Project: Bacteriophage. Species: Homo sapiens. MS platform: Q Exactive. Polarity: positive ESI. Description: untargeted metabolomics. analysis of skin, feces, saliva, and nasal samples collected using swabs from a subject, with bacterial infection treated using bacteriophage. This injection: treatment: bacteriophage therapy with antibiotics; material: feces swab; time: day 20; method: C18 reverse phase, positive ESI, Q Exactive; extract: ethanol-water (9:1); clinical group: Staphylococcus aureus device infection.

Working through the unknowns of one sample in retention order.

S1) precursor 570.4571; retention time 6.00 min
89.060,1000 "C4H9O2+"
133.086,593 "C6H13O3+"
71.086,316 "C5H11+"
57.070,281 "C4H9+"
85.101,201 "C6H13+"
177.112,186 "C8H17O4+"
371.228,99 "C16H35O9+"
87.044,50 "C4H7O2+"
73.065,41 "C4H9O+"
117.091,38
553.430,38
99.117,36
183.211,35
221.139,31
113.133,30
283.175,28
107.070,22
131.070,22
315.289,21
271.263,20
327.201,19
127.148,18
Interpretation: [M+NH4]+ of C29H60O9; a weak lead is CCCCCCCCCCCCCOCCOCCOCCOCCOCCOCCOCCOCCO or something close to it.
Chance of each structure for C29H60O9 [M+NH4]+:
- CCCCCCCCCCCCCOCCOCCOCCOCCOCCOCCOCCOCCO (0.41)
- CC(C)CCCCCCCCCCOCCOCCOCCOCCOCCOCCOCCOCCO (0.10)
- something else (0.49)

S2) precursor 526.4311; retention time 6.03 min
89.060,1000
133.086,618
71.086,246 "C5H11+"
57.070,239 "C4H9+"
177.112,179
327.202,170 "C14H31O8+"
85.101,167 "C6H13+"
509.405,68 "C27H57O8+ (NH3 lost)"
87.044,38
73.065,32
99.117,31
221.139,30
117.091,30
239.149,27
107.070,27
283.175,27
315.288,25
113.133,24
97.101,24
183.211,23
271.263,19
111.117,19
Interpretation: [M+NH4]+ of C27H56O8; a weak lead is CCCCCCCCCCCCCOCCOCCOCCOCCOCCOCCOCCO or something close to it. Class: Organooxygen compounds.
Chance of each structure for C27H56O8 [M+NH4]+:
- CCCCCCCCCCCCCOCCOCCOCCOCCOCCOCCOCCO (0.69)
- CC(C)CCCCCCCCCCOCCOCCOCCOCCOCCOCCOCCO (0.04)
- something else (0.27)

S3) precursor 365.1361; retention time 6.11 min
365.136,1000 "C20H22NaO5+ precursor"
151.097,123 "C6H15O4+"
71.086,118 "C5H11+"
89.060,108
57.070,99 "C4H9+"
85.101,79 "C6H13+"
243.099,26 "C13H16NaO3+"
95.085,25 "C7H11+"
133.086,25
348.318,24
152.100,23
83.086,22 "C6H11+"
81.070,22 "C6H9+"
90.063,15
347.318,14
69.070,14 "C5H9+"
133.102,14 "C10H13+"
97.101,12 "C7H13+"
109.101,12 "C8H13+"
67.054,11 "C5H7+"
72.089,11
73.029,10 "C3H5O2+"
Interpretation: Ion formula probably C20H22NaO5+. A better scan would help confirm this.

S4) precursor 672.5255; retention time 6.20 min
89.060,1000 "C4H9O2+"
133.086,705 "C6H13O3+"
57.070,398 "C4H9+"
71.086,370 "C5H11+"
85.101,308 "C6H13+"
59.050,211 "C3H7O+"
103.076,187 "C5H11O2+"
177.112,174 "C8H17O4+"
117.091,114 "C6H13O2+"
87.044,110 "C4H7O2+"
73.065,101 "C4H9O+"
147.102,81 "C7H15O3+"
97.101,66 "C7H13+"
99.117,62 "C7H15+"
127.148,59 "C9H19+"
83.085,58 "C6H11+"
459.284,53
113.133,50 "C8H17+"
81.070,44 "C6H9+"
221.139,43
317.181,39
107.070,38
Interpretation: [M+NH4]+ of C34H70O11; a weak lead is CCCCCCCCCCCCCCOCCOCCOCCOCCOCCOCCOCCOCCOCCOCCO or something close to it. Class: Organooxygen compounds.
Chance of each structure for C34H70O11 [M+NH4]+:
- CCCCCCCCCCCCCCOCCOCCOCCOCCOCCOCCOCCOCCOCCOCCO (0.58)
- something else (0.42)

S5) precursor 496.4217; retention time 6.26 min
89.060,1000
71.086,548 "C5H11+"
133.086,538
57.070,463 "C4H9+"
103.075,448 "C5H11O2+"
85.101,345 "C6H13+"
59.050,312 "C3H7O+"
283.175,213 "C12H27O7+"
147.102,183 "C7H15O3+"
177.112,152
479.397,115
297.191,70 "C13H29O7+"
73.065,63 "C4H9O+"
117.091,58 "C6H13O2+"
97.101,58 "C7H13+"
69.070,46 "C5H9+"
99.117,46 "C7H15+"
83.086,44 "C6H11+"
111.117,43 "C8H15+"
195.123,43 "C8H19O5+"
113.133,41 "C8H17+"
95.085,39
Interpretation: C26H58NO7+; most likely C26H54O7 as [M+NH4]+. No structure assigned. Class: Organooxygen compounds.
Chance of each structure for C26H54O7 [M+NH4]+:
- 3,6,9,12,15,18-Hexaoxadotriacontan-1-ol, CCCCCCCCCCCCCCOCCOCCOCCOCCOCCOCCO (0.06)
- CCCCCCCCCCCCCOCCOCCOCCOCCOCCOCCOC (0.04)
- something else (0.90)

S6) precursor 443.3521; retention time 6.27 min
443.354,1000 "C29H47O3+ precursor"
165.091,162 "C10H13O2+"
95.086,154 "C7H11+"
425.343,113
69.070,113 "C5H9+"
109.101,100 "C8H13+"
81.070,92 "C6H9+"
83.086,84 "C6H11+"
57.070,78 "C4H9+"
133.101,72 "C10H13+"
71.086,68 "C5H11+"
179.070,67 "C10H11O3+"
407.332,64 "C29H43O+ (2 H2O lost)"
97.101,63 "C7H13+"
123.117,61 "C9H15+"
135.117,53 "C10H15+"
107.086,53 "C8H11+"
121.101,49 "C9H13+"
285.185,47 "C19H25O2+"
145.101,47 "C11H13+"
159.117,47 "C12H15+"
153.091,47 "C9H13O2+"
Interpretation: The ion is C29H47O3+. A better scan would help confirm this.

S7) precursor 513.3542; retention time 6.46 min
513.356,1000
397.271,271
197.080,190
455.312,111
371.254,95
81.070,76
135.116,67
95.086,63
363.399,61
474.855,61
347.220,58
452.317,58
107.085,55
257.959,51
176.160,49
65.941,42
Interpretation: Low-mass fragments fit 107.085 C8H11+, 95.086 C7H11+, 81.070 C6H9+. Formula candidates: C27H49N2O7+ (score 0.12, explains 56%).

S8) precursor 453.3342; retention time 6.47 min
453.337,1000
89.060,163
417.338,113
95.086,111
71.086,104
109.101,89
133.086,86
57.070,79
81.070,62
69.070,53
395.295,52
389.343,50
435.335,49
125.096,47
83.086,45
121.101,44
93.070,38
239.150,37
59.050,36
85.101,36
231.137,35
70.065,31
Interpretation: Low-mass fragments fit 133.086 C6H13O3+, 125.096 C8H13O+, 121.101 C9H13+, 109.101 C8H13+, 95.086 C7H11+, 93.070 C7H9+, 89.060 C4H9O2+, 85.101 C6H13+, 83.086 C6H11+, 81.070 C6H9+, 71.086 C5H11+, 70.065 C4H8N+, 69.070 C5H9+, 59.050 C3H7O+.
